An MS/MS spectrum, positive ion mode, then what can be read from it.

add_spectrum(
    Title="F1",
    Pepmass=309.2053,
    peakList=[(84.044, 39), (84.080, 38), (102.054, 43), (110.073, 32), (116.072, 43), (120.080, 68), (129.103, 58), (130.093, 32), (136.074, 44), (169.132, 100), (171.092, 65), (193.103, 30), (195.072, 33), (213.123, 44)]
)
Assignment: By mass alone: 116.072 C5H10NO2+, 102.054 C4H8NO2+, 84.080 C5H10N+. It comes off at 111 s.

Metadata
Source given for the study: environmental samples
Acquired on: maXis
Preparation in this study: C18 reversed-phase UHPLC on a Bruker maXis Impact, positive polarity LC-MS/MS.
Material: bacterial isolate
Setting: cave
Dataset: Cave Bacteria Metabolic Profiling
